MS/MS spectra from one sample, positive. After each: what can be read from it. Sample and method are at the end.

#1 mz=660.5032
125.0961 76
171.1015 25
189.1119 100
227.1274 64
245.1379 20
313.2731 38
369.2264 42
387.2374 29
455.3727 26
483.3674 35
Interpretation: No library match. No formula scored well. By mass alone: 171.1015 C9H15O3+, 125.0961 C8H13O+. RT = 456 s

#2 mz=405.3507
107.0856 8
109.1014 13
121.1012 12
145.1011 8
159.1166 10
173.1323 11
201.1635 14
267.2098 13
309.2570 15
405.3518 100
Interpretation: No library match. No formula scored well. By mass alone: 173.1323 C13H17+, 159.1166 C12H15+, 145.1011 C11H13+, 109.1014 C8H13+, 107.0856 C8H11+. RT = 456 s

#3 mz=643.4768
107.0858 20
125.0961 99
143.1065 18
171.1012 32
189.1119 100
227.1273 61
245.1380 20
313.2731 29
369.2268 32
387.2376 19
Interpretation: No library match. No formula scored well. By mass alone: 143.1065 C8H15O2+, 125.0961 C8H13O+, 107.0858 C8H11+. RT = 456 s

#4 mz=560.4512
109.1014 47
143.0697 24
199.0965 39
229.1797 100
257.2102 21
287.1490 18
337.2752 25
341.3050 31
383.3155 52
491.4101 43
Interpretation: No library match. No formula scored well. By mass alone: 109.1014 C8H13+. RT = 457 s

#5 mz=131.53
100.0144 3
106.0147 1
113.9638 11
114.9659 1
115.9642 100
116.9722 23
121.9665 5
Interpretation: Reads as inorganic or metal-containing ion. RT = 457 s

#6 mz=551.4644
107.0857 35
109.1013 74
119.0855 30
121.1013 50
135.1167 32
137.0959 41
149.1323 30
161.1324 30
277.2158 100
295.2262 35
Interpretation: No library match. No formula scored well. By mass alone: 161.1324 C12H17+, 149.1323 C11H17+, 137.0959 C9H13O+, 135.1167 C10H15+, 119.0855 C9H11+, 109.1013 C8H13+, 107.0857 C8H11+. RT = 458 s

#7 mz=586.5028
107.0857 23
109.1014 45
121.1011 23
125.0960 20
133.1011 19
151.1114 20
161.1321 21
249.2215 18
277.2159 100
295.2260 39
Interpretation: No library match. No formula scored well. By mass alone: 161.1321 C12H17+, 133.1011 C10H13+, 125.0960 C8H13O+, 109.1014 C8H13+, 107.0857 C8H11+. RT = 459 s

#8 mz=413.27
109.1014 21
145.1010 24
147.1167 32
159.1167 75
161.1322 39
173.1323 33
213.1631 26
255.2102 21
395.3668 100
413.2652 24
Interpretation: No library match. No formula scored well. By mass alone: 173.1323 C13H17+, 161.1322 C12H17+, 159.1167 C12H15+, 147.1167 C11H15+, 145.1010 C11H13+, 109.1014 C8H13+. RT = 459 s

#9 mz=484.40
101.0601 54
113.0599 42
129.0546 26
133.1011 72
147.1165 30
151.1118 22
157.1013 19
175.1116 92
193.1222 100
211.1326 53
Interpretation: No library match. No formula scored well. By mass alone: 157.1013 C12H13+, 151.1118 C10H15O+, 147.1165 C11H15+, 133.1011 C10H13+, 129.0546 C6H9O3+, 113.0599 C6H9O2+, 101.0601 C5H9O2+. RT = 460 s

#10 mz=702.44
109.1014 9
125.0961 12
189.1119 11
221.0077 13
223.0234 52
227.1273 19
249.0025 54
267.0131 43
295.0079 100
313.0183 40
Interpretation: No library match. No formula scored well. By mass alone: 125.0961 C8H13O+, 109.1014 C8H13+. RT = 460 s

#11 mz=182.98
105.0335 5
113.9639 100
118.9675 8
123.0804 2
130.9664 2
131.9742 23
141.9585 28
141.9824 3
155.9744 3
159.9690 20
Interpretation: Reads as inorganic or metal-containing ion. RT = 460 s

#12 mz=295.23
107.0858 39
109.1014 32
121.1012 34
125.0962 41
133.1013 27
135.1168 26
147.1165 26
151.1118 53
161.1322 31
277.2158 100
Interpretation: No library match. No formula scored well. RT = 461 s

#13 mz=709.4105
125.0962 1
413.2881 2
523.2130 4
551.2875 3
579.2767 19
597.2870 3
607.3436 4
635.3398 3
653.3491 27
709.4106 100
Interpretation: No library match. No formula scored well. RT = 462 s

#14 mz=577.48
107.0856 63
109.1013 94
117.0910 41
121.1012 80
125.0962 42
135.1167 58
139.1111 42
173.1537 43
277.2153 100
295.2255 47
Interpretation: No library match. No formula scored well. By mass alone: 173.1537 C10H21O2+, 135.1167 C10H15+, 125.0962 C8H13O+, 117.0910 C6H13O2+, 109.1013 C8H13+, 107.0856 C8H11+. RT = 463 s

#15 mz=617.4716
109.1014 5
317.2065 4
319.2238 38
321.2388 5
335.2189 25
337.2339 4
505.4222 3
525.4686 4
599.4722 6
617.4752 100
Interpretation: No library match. No formula scored well. By mass alone: 109.1014 C8H13+. RT = 464 s

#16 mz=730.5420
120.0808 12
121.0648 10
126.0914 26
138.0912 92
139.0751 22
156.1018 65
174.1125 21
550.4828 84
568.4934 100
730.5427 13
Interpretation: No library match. No formula scored well. By mass alone: 174.1125 C8H16NO3+, 156.1018 C8H14NO2+, 138.0912 C8H12NO+, 126.0914 C7H12NO+, 121.0648 C8H9O+, 120.0808 C8H10N+. RT = 464 s

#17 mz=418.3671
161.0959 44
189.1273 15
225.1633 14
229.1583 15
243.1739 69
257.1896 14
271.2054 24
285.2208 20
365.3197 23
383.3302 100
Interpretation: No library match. No formula scored well. RT = 464 s

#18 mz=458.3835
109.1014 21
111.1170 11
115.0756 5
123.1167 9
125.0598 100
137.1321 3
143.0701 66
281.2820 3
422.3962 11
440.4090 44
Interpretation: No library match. No formula scored well. By mass alone: 143.0701 C7H11O3+, 125.0598 C7H9O2+, 123.1167 C9H15+, 115.0756 C6H11O2+, 111.1170 C8H15+, 109.1014 C8H13+. RT = 466 s

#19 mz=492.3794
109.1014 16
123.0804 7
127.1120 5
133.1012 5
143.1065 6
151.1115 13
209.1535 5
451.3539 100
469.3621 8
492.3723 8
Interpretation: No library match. No formula scored well. By mass alone: 151.1115 C10H15O+, 143.1065 C8H15O2+, 133.1012 C10H13+, 123.0804 C8H11O+, 109.1014 C8H13+. RT = 466 s

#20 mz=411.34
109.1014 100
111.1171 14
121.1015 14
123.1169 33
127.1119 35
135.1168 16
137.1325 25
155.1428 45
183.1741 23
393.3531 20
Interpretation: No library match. No formula scored well. By mass alone: 155.1428 C10H19O+, 137.1325 C10H17+, 135.1168 C10H15+, 127.1119 C8H15O+, 123.1169 C9H15+, 111.1171 C8H15+, 109.1014 C8H13+. RT = 468 s

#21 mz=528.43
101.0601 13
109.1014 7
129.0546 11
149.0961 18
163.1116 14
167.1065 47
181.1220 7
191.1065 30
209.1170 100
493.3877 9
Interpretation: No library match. No formula scored well. By mass alone: 163.1116 C11H15O+, 149.0961 C10H13O+, 129.0546 C6H9O3+, 109.1014 C8H13+, 101.0601 C5H9O2+. RT = 469 s

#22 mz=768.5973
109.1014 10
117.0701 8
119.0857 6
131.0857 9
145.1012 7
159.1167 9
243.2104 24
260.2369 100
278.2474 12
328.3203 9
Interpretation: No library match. No formula scored well. By mass alone: 159.1167 C12H15+, 145.1012 C11H13+, 131.0857 C10H11+, 119.0857 C9H11+, 117.0701 C9H9+, 109.1014 C8H13+. RT = 470 s

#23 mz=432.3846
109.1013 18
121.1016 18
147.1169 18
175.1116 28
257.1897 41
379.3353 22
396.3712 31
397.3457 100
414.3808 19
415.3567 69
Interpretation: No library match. No formula scored well. By mass alone: 147.1169 C11H15+, 109.1013 C8H13+. RT = 470 s

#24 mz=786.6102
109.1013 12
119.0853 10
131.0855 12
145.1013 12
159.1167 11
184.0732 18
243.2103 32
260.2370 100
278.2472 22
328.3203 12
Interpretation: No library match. No formula scored well. By mass alone: 159.1167 C12H15+, 145.1013 C11H13+, 131.0855 C10H11+, 119.0853 C9H11+, 109.1013 C8H13+. RT = 470 s

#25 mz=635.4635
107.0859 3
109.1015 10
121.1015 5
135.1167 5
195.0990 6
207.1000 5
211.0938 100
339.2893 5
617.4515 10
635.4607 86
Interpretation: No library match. No formula scored well. By mass alone: 109.1015 C8H13+. RT = 471 s

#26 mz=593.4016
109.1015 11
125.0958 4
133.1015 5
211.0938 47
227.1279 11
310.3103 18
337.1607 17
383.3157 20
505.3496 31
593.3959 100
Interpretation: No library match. No formula scored well. By mass alone: 133.1015 C10H13+, 125.0958 C8H13O+, 109.1015 C8H13+. RT = 471 s

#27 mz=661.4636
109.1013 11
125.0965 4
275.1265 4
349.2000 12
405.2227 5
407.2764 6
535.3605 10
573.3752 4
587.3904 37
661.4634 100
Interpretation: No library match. No formula scored well. By mass alone: 125.0965 C8H13O+, 109.1013 C8H13+. RT = 472 s

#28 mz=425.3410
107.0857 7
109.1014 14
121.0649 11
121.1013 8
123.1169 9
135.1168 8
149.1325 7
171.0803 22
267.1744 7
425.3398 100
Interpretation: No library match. No formula scored well. By mass alone: 149.1325 C11H17+, 135.1168 C10H15+, 123.1169 C9H15+, 121.0649 C8H9O+, 109.1014 C8H13+, 107.0857 C8H11+. RT = 472 s

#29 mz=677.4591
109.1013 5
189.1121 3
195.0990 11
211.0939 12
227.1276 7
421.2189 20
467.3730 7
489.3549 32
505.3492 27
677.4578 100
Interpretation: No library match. No formula scored well. By mass alone: 109.1013 C8H13+. RT = 472 s

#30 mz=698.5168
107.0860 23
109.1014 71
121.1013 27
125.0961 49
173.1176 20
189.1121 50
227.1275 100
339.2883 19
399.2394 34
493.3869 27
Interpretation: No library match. No formula scored well. By mass alone: 173.1176 C9H17O3+, 125.0961 C8H13O+, 109.1014 C8H13+, 107.0860 C8H11+. RT = 472 s

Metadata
Listed for the study as a whole: Homo sapiens, Felis catus
Acquired on: qExactive
This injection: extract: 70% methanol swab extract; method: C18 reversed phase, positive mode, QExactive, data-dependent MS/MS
Dataset: Fermentation Festival Samples GNPS
Tags: Fermentation
Repository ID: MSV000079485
